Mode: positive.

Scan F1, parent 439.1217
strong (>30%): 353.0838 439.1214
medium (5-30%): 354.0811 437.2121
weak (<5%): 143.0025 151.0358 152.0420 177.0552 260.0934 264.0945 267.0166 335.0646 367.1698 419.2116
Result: Likely formula C18H24O11 ([M+Na]+, ion C18H24NaO11+). A better scan would help confirm this. (p = 0.89). It comes off at 2.4 min.
Chance of each structure for C18H24O11 [M+Na]+: COc1cc(C(=O)OCC2OC(OC(C)(C)C(=O)O)C(O)C(O)C2O)ccc1O (in silico), p=17%; other, p=83%
Annotated peaks: 439.1214: precursor; 177.0552: C10H9O3+; 151.0358: C6H8NaO3+

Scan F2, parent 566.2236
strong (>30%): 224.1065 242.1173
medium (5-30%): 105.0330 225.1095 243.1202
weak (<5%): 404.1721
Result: Likely formula C27H35NO12 ([M+H]+, ion C27H36NO12+). (p = 0.90). It comes off at 2.4 min.
Annotated peaks: 404.1721: C21H26NO7+; 242.1173: C15H16NO2+; 224.1065: C15H14NO+; 105.0330: C7H5O+

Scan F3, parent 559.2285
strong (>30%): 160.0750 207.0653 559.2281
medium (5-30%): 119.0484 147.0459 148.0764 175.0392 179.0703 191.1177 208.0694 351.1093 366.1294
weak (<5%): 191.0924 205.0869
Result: Likely formula C28H34N2O10 ([M+H]+, ion C28H35N2O10+). (p = 0.78). It comes off at 2.4 min.
Chance of each structure for C28H34N2O10 [M+H]+: CNCCc1c[nH]c2ccc(OC3OC(COC(=O)C=Cc4cc(OC)c(O)c(OC)c4)C(O)C(O)C3O)cc12 (in silico), p=16%; other, p=84%
Annotated peaks: 559.2281: precursor; 207.0653: C11H11O4+; 205.0869: C12H13O3+; 191.1177: C11H15N2O+; 191.0924: C8H15O5+; 179.0703: C10H11O3+; 175.0392: C10H7O3+; 160.0750: C10H10NO+; 148.0764: C9H10NO+; 119.0484: C8H7O+

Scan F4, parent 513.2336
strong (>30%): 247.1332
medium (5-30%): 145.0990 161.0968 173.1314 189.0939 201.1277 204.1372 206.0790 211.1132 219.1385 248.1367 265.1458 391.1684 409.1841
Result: Likely formula C25H36O11 ([M+H]+, ion C25H37O11+). (p = 0.81). It comes off at 2.5 min.
Annotated peaks: 409.1841: C21H29O8+; 247.1332: C15H19O3+; 219.1385: C14H19O2+; 211.1132: C15H15O+; 201.1277: C14H17O+; 173.1314: C13H17+; 161.0968: C11H13O+

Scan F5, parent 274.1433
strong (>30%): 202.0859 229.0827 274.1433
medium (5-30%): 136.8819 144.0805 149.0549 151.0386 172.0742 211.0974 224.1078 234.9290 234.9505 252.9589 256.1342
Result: Tentative composition C16H20NO3+. It comes off at 2.6 min.

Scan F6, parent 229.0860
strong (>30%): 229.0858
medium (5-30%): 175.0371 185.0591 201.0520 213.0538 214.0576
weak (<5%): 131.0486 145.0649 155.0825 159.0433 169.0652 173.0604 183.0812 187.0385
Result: Ion formula C14H13O3+; adduct and structure open. (p = 1.00). It comes off at 2.6 min.
Annotated peaks: 229.0858: precursor; 213.0538: C13H9O3+ (CH4 lost); 187.0385: C11H7O3+ (C3H6 lost); 185.0591: C12H9O2+ (C2H4O lost); 183.0812: C13H11O+ (CH2O2 lost); 173.0604: C11H9O2+ (C3H4O lost); 169.0652: C12H9O+ (C2H4O2 lost); 159.0433: C10H7O2+ (C4H6O lost); 145.0649: C10H9O+ (C4H4O2 lost); 131.0486: C9H7O+ (C5H6O2 lost)

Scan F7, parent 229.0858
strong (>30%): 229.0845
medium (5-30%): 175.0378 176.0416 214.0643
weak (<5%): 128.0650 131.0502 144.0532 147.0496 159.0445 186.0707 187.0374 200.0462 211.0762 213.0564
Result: Ion formula C14H13O3+; adduct and structure open. It comes off at 2.6 min.

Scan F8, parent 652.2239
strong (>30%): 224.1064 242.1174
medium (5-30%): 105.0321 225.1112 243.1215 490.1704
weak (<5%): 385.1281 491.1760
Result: Tentative composition C30H38NO15+. (p = 0.57). It comes off at 2.7 min.
Annotated peaks: 490.1704: C24H28NO10+; 242.1174: C15H16NO2+; 224.1064: C15H14NO+; 105.0321: C7H5O+

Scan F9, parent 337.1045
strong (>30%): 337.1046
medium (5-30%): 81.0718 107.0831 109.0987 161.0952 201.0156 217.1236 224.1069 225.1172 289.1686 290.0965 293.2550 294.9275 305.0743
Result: Tentative composition C18H18NaO5+. This spectrum alone may not be enough to confirm it. It comes off at 2.7 min.

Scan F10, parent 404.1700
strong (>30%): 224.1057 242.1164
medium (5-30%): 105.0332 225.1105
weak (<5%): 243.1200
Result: Tentatively O=C(NCC(OC1OC(CO)C(O)C(O)C1O)c1ccccc1)c1ccccc1 or a related isomer (C21H25NO7, [M+H]+). (p = 0.70). It comes off at 2.8 min.
Chance of each structure for C21H25NO7 [M+H]+: O=C(NCC(OC1OC(CO)C(O)C(O)C1O)c1ccccc1)c1ccccc1, p=70%; other, p=30%
Annotated peaks: 242.1164: C15H16NO2+; 224.1057: C15H14NO+; 105.0332: C7H5O+

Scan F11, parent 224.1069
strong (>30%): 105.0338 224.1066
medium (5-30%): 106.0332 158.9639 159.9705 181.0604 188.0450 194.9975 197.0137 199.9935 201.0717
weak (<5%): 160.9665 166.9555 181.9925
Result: Ion formula C15H14NO+; adduct and structure open. A better scan would help confirm this. (p = 0.98). It comes off at 2.8 min.
Annotated peaks: 224.1066: precursor; 105.0338: C7H5O+

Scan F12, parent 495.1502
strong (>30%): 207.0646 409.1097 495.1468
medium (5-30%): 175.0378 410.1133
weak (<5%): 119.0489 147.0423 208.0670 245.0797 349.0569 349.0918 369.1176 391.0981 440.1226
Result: [M+Na]+ of C21H28O12; probably COc1cc(C=CC(=O)OCC2OC(OC(C)(C)C(=O)O)C(O)C(O)C2O)cc(OC)c1O or a near isomer. (p = 0.72). It comes off at 2.8 min.
Chance of each structure for C21H28O12 [M+Na]+: COc1cc(C=CC(=O)OCC2OC(OC(C)(C)C(=O)O)C(O)C(O)C2O)cc(OC)c1O, p=72%; other, p=28%
Annotated peaks: 391.0981: C17H20NaO9+; 207.0646: C11H11O4+

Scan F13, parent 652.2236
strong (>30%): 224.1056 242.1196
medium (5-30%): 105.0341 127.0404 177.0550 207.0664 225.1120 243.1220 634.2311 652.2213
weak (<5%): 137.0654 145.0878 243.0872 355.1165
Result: No annotation. It comes off at 2.8 min.

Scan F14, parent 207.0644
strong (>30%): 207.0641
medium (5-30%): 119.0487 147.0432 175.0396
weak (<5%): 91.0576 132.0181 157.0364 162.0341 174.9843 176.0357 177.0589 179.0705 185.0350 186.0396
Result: Likely formula C11H10O4 ([M+H]+, ion C11H11O4+). A better scan would help confirm this. (p = 0.75). It comes off at 2.9 min.
Annotated peaks: 207.0641: precursor; 179.0705: C10H11O3+ (CO lost); 175.0396: C10H7O3+ (CH4O lost); 147.0432: C9H7O2+ (C2H4O2 lost); 119.0487: C8H7O+ (C3H4O3 lost)

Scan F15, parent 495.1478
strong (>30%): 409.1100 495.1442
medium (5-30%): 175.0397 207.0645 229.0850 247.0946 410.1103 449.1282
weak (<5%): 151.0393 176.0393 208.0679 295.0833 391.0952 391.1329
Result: Tentative composition C21H28NaO12+. (p = 0.59). It comes off at 2.9 min.
Chance of each structure for C21H28O12 [M+Na]+: COc1cc(C=CC(=O)OCC2OC(OC(C)(C)C(=O)O)C(O)C(O)C2O)cc(OC)c1O, p=11%; other, p=89%
Annotated peaks: 495.1442: precursor; 391.1329: C18H24NaO8+; 295.0833: C14H15O7+; 207.0645: C11H11O4+; 175.0397: C10H7O3+; 151.0393: C8H7O3+

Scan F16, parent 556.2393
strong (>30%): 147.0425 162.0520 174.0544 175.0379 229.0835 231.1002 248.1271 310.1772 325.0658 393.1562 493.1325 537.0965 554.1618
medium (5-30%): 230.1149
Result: Tentative composition C26H38NO12+. (p = 0.59). It comes off at 2.9 min.
Annotated peaks: 248.1271: C14H18NO3+; 231.1002: C14H15O3+; 229.0835: C14H13O3+; 175.0379: C10H7O3+; 174.0544: C10H8NO2+; 147.0425: C9H7O2+

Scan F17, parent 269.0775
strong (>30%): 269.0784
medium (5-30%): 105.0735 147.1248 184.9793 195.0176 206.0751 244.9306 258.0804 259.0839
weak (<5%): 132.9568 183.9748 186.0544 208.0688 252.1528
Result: Tentative composition C14H14NaO4+. Another ion of the same compound would help confirm this. It comes off at 3.0 min.

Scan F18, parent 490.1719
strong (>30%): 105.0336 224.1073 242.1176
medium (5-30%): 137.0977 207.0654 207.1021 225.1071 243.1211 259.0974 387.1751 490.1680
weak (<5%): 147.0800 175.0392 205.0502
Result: Likely formula C24H27NO10 ([M+H]+, ion C24H28NO10+). (p = 0.73). It comes off at 3.0 min.
Chance of each structure for C24H27NO10 [M+H]+: O=C(O)CC(=O)OCC1OC(OC(CNC(=O)c2ccccc2)c2ccccc2)C(O)C(O)C1O (in silico), p=19%; other, p=81%
Annotated peaks: 490.1680: precursor; 259.0974: C15H15O4+; 242.1176: C15H16NO2+; 224.1073: C15H14NO+; 207.1021: C12H15O3+; 207.0654: C11H11O4+; 205.0502: C11H9O4+; 175.0392: C10H7O3+; 147.0800: C10H11O+; 105.0336: C7H5O+

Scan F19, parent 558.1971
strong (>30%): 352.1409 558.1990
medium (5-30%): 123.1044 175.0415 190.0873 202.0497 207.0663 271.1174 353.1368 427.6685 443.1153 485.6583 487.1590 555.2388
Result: Tentative composition C28H32NO11+. A better scan would help confirm this. (p = 0.74). It comes off at 3.0 min.
Annotated peaks: 558.1990: precursor; 487.1590: C25H27O10+ (C3H5NO lost); 443.1153: C26H19O7+; 353.1368: C21H21O5+; 352.1409: C17H22NO7+; 271.1174: C13H19O6+; 207.0663: C11H11O4+; 202.0497: C11H8NO3+; 190.0873: C11H12NO2+

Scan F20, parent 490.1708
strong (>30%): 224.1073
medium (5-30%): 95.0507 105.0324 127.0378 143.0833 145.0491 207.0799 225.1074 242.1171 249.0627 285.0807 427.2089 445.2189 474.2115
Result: Likely formula C24H27NO10 ([M+H]+, ion C24H28NO10+). A better scan would help confirm this. (p = 0.72). It comes off at 3.0 min.
Chance of each structure for C24H27NO10 [M+H]+: O=C(O)CC(=O)OCC1OC(OC(CNC(=O)c2ccccc2)c2ccccc2)C(O)C(O)C1O (in silico), p=14%; other, p=86%
Annotated peaks: 285.0807: C9H17O10+; 242.1171: C15H16NO2+; 224.1073: C15H14NO+; 207.0799: C15H11O+; 145.0491: C6H9O4+; 127.0378: C6H7O3+; 105.0324: C7H5O+

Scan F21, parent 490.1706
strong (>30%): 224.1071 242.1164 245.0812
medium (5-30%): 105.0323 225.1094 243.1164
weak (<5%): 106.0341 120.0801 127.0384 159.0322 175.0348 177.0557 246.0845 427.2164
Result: Tentative composition C24H28NO10+. (p = 0.80). It comes off at 3.1 min.
Annotated peaks: 245.0812: C14H13O4+; 243.1164: C19H15+; 242.1164: C15H16NO2+; 224.1071: C15H14NO+; 105.0323: C7H5O+

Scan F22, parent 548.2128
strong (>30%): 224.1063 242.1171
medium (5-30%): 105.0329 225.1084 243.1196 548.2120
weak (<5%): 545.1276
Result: Tentative composition C27H34NO11+. A better scan would help confirm this. (p = 0.81). It comes off at 3.1 min.
Chance of each structure for C27H33NO11 [M+H]+: C=Cc1ccc(C=Nc2ccc(OC3OC(CO)C(OC4OC(CO)C(O)C(O)C4O)C(O)C3O)cc2)cc1, p=12%; other, p=88%
Annotated peaks: 548.2120: precursor; 242.1171: C15H16NO2+; 224.1063: C15H14NO+; 105.0329: C7H5O+

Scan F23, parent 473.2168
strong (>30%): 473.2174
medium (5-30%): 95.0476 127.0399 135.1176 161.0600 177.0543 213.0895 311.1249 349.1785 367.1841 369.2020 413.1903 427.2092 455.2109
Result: Tentative composition C26H33O8+. (p = 0.59). It comes off at 3.1 min.
Chance of each structure for C26H32O8 [M+H]+: CC1(C)OC2CC(=O)OCC23C1CC(O)C1(C)C3CCC2(C)C(c3ccoc3)OC(=O)C3OC321, p=18%; Isoobacunoic acid, CC1(C)OC(CC(=O)O)C2(C)C1CC(=O)C1(C)C2CCC2(C)C(c3ccoc3)OC(=O)C3OC321, p=7%; other, p=75%
Annotated peaks: 473.2174: precursor; 427.2092: C25H31O6+ (CH2O2 lost); 349.1785: C23H25O3+; 311.1249: C19H19O4+; 213.0895: C14H13O2+; 177.0543: C10H9O3+; 161.0600: C10H9O2+; 135.1176: C10H15+; 127.0399: C6H7O3+; 95.0476: C6H7O+

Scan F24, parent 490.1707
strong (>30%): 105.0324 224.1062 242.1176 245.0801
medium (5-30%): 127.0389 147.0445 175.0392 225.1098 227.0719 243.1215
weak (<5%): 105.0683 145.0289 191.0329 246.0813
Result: Likely formula C24H27NO10 ([M+H]+, ion C24H28NO10+). (p = 0.78). It comes off at 3.1 min.
Chance of each structure for C24H27NO10 [M+H]+: O=C(O)CC(=O)OCC1OC(OC(CNC(=O)c2ccccc2)c2ccccc2)C(O)C(O)C1O (in silico), p=22%; other, p=78%
Annotated peaks: 245.0801: C14H13O4+; 242.1176: C15H16NO2+; 224.1062: C15H14NO+; 175.0392: C10H7O3+; 147.0445: C9H7O2+; 127.0389: C6H7O3+; 105.0324: C7H5O+

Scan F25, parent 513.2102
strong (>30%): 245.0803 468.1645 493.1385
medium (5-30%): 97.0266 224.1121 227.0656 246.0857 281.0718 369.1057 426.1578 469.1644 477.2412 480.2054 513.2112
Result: Tentative composition C26H34NaO9+. A better scan would help confirm this. It comes off at 3.1 min.

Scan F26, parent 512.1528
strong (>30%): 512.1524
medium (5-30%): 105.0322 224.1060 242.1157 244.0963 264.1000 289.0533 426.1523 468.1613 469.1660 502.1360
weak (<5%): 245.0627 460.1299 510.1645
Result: Likely formula C24H27NO10 ([M+Na]+, ion C24H27NNaO10+). (p = 0.77). It comes off at 3.1 min.
Annotated peaks: 512.1524: precursor; 468.1613: C23H27NNaO8+ (CO2 lost); 426.1523: C21H25NNaO7+ (C3H2O3 lost); 245.0627: C8H14NaO7+; 244.0963: C14H14NO3+

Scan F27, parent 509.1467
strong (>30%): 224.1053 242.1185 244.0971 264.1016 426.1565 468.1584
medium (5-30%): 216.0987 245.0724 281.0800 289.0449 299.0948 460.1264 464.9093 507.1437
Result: Not annotated. It comes off at 3.2 min.

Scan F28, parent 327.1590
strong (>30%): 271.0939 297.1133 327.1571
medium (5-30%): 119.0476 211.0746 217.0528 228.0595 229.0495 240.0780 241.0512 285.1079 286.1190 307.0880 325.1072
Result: Ion formula C20H23O4+; adduct and structure open. It comes off at 3.2 min.

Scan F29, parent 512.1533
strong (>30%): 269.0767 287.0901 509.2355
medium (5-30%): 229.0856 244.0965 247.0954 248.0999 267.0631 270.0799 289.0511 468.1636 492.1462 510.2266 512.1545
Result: Likely formula C24H27NO10 ([M+Na]+, ion C24H27NNaO10+). A better scan would help confirm this. (p = 0.72). It comes off at 3.2 min.
Annotated peaks: 512.1545: precursor; 468.1636: C23H27NNaO8+ (CO2 lost); 289.0511: C9H14NaO9+; 269.0767: C14H14NaO4+; 244.0965: C14H14NO3+; 229.0856: C14H13O3+

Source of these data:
Species: Citrus sinensis
MS platform: maXis 4G
Preparation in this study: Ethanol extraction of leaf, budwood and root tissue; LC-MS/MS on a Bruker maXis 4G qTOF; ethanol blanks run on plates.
Extract: ethanol
Material: Roots
Strain: Valencia scion
Disease rating: 3.5
Genotype: rootstock Swingle
Setting: orchard grove
Dataset: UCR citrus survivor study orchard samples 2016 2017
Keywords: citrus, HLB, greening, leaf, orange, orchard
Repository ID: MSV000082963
